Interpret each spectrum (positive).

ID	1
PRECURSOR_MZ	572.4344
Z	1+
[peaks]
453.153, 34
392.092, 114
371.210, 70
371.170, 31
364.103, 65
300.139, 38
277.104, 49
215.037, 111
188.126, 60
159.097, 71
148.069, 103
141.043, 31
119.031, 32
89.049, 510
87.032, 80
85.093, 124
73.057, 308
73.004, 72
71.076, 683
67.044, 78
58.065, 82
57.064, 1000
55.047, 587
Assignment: The ion is C28H62NO10+. A better scan would help confirm this. Much of the strong signal is not assigned to this ion. tR 2.4 min.

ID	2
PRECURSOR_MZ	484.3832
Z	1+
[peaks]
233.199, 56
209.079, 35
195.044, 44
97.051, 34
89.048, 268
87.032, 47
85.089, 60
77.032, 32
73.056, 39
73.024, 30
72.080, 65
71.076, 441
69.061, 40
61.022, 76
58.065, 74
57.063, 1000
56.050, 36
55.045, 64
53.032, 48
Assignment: Ion formula probably C24H54NO8+. A better scan would help confirm this. Much of the strong signal is not assigned to this ion. tR 2.4 min.

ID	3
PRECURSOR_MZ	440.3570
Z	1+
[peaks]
382.044, 57
338.156, 37
225.153, 39
108.084, 41
89.073, 46
89.056, 258
89.024, 35
85.101, 50 = C6H13+
71.083, 124
69.065, 126
61.028, 32
58.076, 119
57.069, 1000 = C4H9+
55.052, 221 = C4H7+
Assignment: [M+NH4]+ of C22H46O7; a weak lead is CCCCCCCCCCOCCOCCOCCOCCOCCOCCO or something close to it. A better scan would help confirm this. Estimated probability 0.65. tR 2.4 min.
Possible structures for C22H46O7 [M+NH4]+ (probability): CCCCCCCCCCOCCOCCOCCOCCOCCOCCO: 65%; none of these: 35%

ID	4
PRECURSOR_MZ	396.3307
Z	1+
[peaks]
323.216, 53
272.112, 66
143.081, 99
119.084, 51 = C9H11+
117.053, 112 = C5H9O3+
105.076, 145
104.108, 38
91.051, 42
89.060, 86 = C4H9O2+
73.063, 205
71.083, 169
58.070, 89
57.069, 1000 = C4H9+
55.055, 80 = C4H7+
Assignment: Likely formula C20H42O6 ([M+NH4]+, ion C20H46NO6+). A better scan would help confirm this. Estimated probability 0.71. tR 2.4 min.
Possible structures for C20H42O6 [M+NH4]+ (probability): 2-[2-[2-[2-(2-decoxyethoxy)ethoxy]ethoxy]ethoxy]ethanol, CCCCCCCCCCOCCOCCOCCOCCOCCO: 27%; 2-[2-[12-[2-(2-hydroxyethoxy)ethoxy]dodecoxy]ethoxy]ethanol, OCCOCCOCCCCCCCCCCCCOCCOCCO: 6%; none of these: 67%

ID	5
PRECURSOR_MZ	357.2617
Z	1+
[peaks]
168.070, 201
154.058, 162
133.063, 120 = C9H9O+
116.032, 58
93.071, 39
91.052, 133
81.029, 113
80.058, 201
79.053, 465 = C6H7+
77.036, 169
70.062, 159
67.053, 474 = C5H7+
57.069, 291 = C4H9+
57.033, 132 = C3H5O+
55.054, 1000 = C4H7+
Assignment: Likely formula C20H36O5 ([M+H]+, ion C20H37O5+). Estimated probability 0.90. tR 2.4 min.

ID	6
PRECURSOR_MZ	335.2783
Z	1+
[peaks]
278.128, 63
207.077, 143
183.092, 94
181.058, 172
167.073, 298
153.065, 65
144.071, 108
141.078, 63
129.073, 252
128.058, 324
91.055, 298 = C7H7+
69.067, 130
67.052, 76
57.070, 1000 = C4H9+
57.031, 122
55.053, 362 = C4H7+
Assignment: Likely formula C18H38O5 ([M+H]+, ion C18H39O5+). Class: Organooxygen compounds. A better scan would help confirm this. Estimated probability 0.92. tR 2.5 min.
Possible structures for C18H38O5 [M+H]+ (probability): 2-[2-[2-(2-decoxyethoxy)ethoxy]ethoxy]ethanol, CCCCCCCCCCOCCOCCOCCOCCO: 42%; 2-[2-[2-[2-(3-methylnonoxy)ethoxy]ethoxy]ethoxy]ethanol, CCCCCCC(C)CCOCCOCCOCCOCCO: 5%; none of these: 53%

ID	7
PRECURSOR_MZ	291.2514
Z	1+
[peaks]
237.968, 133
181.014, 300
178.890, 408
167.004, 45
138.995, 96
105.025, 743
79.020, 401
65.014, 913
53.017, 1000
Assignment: Ion formula probably C16H35O4+. A better scan would help confirm this. Much of the strong signal is not assigned to this ion. tR 2.5 min.

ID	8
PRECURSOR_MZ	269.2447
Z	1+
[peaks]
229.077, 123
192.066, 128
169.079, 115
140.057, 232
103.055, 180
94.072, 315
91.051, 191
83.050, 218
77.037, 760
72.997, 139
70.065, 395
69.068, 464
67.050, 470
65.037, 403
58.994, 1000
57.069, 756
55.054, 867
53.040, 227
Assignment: Fragments with one fitting formula: 69.068 C5H9+, 57.069 C4H9+, 55.054 C4H7+, 53.040 C4H5+. tR 2.5 min.

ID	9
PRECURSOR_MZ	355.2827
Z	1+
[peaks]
196.952, 74
179.079, 32
131.082, 43
107.051, 33
95.087, 159 = C7H11+
95.053, 51
93.067, 65
87.042, 69 = C4H7O2+
83.088, 68
81.077, 60
81.067, 126
80.058, 53
79.052, 222
77.035, 85
71.084, 62 = C5H11+
69.067, 57
67.052, 341
65.039, 65 = C5H5+
57.069, 170 = C4H9+
57.033, 388 = C3H5O+
56.056, 32
55.054, 1000 = C4H7+
54.041, 40
53.037, 71 = C4H5+
Assignment: Ion formula probably C21H39O4+. A better scan would help confirm this. Estimated probability 0.79. tR 2.5 min.

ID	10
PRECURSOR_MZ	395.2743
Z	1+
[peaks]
349.122, 66
207.097, 44
155.085, 38
135.081, 43 = C9H11O+
119.085, 793 = C9H11+
118.074, 47
117.067, 63
115.054, 62 = C9H7+
108.085, 79
107.083, 369
105.068, 145 = C8H9+
104.061, 139
103.052, 166
98.980, 67
95.081, 43
93.067, 123
92.057, 141
91.054, 1000 = C7H7+
87.039, 55
83.050, 54 = C5H7O+
79.053, 302 = C6H7+
78.036, 51
77.039, 274 = C6H5+
69.031, 123
65.041, 75
57.033, 112 = C3H5O+
55.054, 53 = C4H7+
55.020, 63
Assignment: Likely formula C23H38O5 ([M+H]+, ion C23H39O5+). A better scan would help confirm this. Estimated probability 0.71. tR 2.5 min.
Possible structures for C23H38O5 [M+H]+ (probability): Gemeprost, CCCCC(C)(C)C(O)C=CC1C(O)CC(=O)C1CCCCC=CC(=O)OC: 18%; none of these: 82%

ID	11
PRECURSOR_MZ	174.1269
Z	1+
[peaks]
143.071, 114
141.057, 39
130.061, 96
128.050, 155
127.059, 100
126.065, 54
126.039, 74
118.062, 55
117.056, 61
116.056, 244
115.052, 354 = C9H7+ (loss of C3H9N)
114.045, 74
104.048, 125 = C7H6N+ (loss of C5H10)
102.048, 325
91.053, 263 = C7H7+ (loss of C5H9N)
90.043, 436
89.038, 719 = C7H5+ (loss of C5H11N)
78.041, 81
77.038, 789 = C6H5+ (loss of C6H11N)
75.021, 334
66.044, 228
65.038, 593 = C5H5+ (loss of C7H11N)
63.021, 278 = C5H3+ (loss of C7H13N)
62.015, 118
61.009, 63
52.032, 41
51.023, 1000 = C4H3+ (loss of C8H13N)
50.014, 190
Assignment: [M+H]+ of C12H15N; best candidate, uncertain: 2,2,4-Trimethyl-1,2-dihydroquinoline, CC1=CC(C)(C)Nc2ccccc21. Estimated probability 0.55. tR 2.5 min.
Possible structures for C12H15N [M+H]+ (probability): 2,2,4-Trimethyl-1,2-dihydroquinoline, CC1=CC(C)(C)Nc2ccccc21: 55%; none of these: 45%

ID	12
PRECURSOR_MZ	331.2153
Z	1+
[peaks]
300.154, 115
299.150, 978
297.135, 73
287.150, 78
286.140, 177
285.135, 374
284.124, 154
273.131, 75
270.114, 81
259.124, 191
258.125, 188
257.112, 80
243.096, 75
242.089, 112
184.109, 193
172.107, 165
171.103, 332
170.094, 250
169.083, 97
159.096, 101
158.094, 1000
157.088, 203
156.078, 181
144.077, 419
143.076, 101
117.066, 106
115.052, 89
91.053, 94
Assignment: The ion is C23H27N2+. A better scan would help confirm this. Much of the strong signal is not assigned to this ion. tR 2.6 min.

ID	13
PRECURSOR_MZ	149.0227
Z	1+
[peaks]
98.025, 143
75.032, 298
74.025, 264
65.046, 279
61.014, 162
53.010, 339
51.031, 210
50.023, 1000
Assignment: Ion formula probably C8H5O3+. Much of the strong signal is not assigned to this ion. tR 2.6 min.

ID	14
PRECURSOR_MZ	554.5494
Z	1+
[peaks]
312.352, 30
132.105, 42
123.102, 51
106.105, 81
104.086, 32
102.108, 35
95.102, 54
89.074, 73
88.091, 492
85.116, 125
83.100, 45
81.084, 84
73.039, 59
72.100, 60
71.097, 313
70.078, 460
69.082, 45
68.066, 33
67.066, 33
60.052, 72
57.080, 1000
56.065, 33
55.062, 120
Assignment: Ion formula probably C35H72NO3+. A better scan would help confirm this. Much of the strong signal is not assigned to this ion. tR 2.6 min.

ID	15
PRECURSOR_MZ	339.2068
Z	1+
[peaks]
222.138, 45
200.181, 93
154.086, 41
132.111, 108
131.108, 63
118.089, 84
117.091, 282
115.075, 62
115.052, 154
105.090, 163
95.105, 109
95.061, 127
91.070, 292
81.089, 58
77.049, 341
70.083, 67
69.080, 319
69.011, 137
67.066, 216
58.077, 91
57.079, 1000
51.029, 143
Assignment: Ion formula probably C21H27N2O2+. A better scan would help confirm this. Much of the strong signal is not assigned to this ion. tR 2.6 min.

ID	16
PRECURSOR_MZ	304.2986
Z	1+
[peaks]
222.116, 31
220.095, 33
144.075, 57
137.057, 34
107.047, 44
92.057, 72
91.053, 1000 = C7H7+
81.070, 45 = C6H9+
79.051, 74
77.037, 52 = C6H5+
67.054, 61 = C5H7+
67.036, 34
66.040, 57
65.038, 287 = C5H5+
63.020, 67
58.065, 196 = C3H8N+
57.069, 37
55.053, 125 = C4H7+
Assignment: Likely Benzododecinium, CCCCCCCCCCCC[N+](C)(C)Cc1ccccc1 or a close isomer (C21H38N, [M]+). Class: Benzene and substituted derivatives. Estimated probability 0.86. tR 2.6 min.
Possible structures for C21H38N [M]+ (probability): Benzododecinium, CCCCCCCCCCCC[N+](C)(C)Cc1ccccc1: 86%; none of these: 14%

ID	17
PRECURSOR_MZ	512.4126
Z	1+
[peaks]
471.247, 41
315.178, 54
265.095, 31
193.096, 30
181.082, 76
180.086, 31
170.107, 37
170.095, 73 = C12H12N+
149.093, 40
144.078, 62
131.068, 30
89.058, 266 = C4H9O2+
86.096, 46
71.085, 440 = C5H11+
69.067, 47
67.053, 43 = C5H7+
58.073, 74
57.069, 1000 = C4H9+
Assignment: Likely formula C26H54O8 ([M+NH4]+, ion C26H58NO8+). Class: Organooxygen compounds. A better scan would help confirm this. Estimated probability 0.81. tR 2.6 min.
Possible structures for C26H54O8 [M+NH4]+ (probability): Dodecylheptaglycol, CCCCCCCCCCCCOCCOCCOCCOCCOCCOCCOCCO: 39%; none of these: 61%

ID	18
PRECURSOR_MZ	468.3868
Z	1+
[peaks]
280.060, 50
263.795, 52
257.109, 56
247.113, 56
242.926, 65
183.039, 63
174.087, 85
162.122, 75
160.111, 75 = C11H14N+
159.012, 69
158.059, 130
146.106, 54
133.048, 71 = C5H9O4+
129.065, 63
119.084, 52 = C9H11+
119.046, 84
117.055, 62 = C5H9O3+
91.052, 65
85.098, 136
81.070, 63 = C6H9+
77.035, 151
71.086, 71 = C5H11+
67.053, 91 = C5H7+
59.050, 104 = C3H7O+
58.073, 76
57.069, 1000 = C4H9+
55.050, 90
55.019, 71 = C3H3O+
Assignment: Ion formula probably C24H54NO7+. Estimated probability 0.58. tR 2.7 min.
Possible structures for C24H50O7 [M+NH4]+ (probability): Hexaethylene glycol monododecyl ether, CCCCCCCCCCCCOCCOCCOCCOCCOCCOCCO: 43%; none of these: 57%

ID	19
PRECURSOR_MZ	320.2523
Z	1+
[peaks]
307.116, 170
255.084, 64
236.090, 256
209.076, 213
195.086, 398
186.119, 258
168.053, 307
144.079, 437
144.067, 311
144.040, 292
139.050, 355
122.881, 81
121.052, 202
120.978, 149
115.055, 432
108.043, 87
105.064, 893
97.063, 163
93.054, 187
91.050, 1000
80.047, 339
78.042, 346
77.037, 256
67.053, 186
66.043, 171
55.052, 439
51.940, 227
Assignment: Ion formula probably C18H35NNaO2+. Another ion of the same compound would help confirm this. Much of the strong signal is not assigned to this ion. tR 2.7 min.

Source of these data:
Species: Antarctic bacteria
Acquired on: Agilent QTOF
Medium: ES
Project: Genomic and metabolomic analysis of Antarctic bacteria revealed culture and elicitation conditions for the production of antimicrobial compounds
Tags: Metabolome, Antarctic, Bacteria
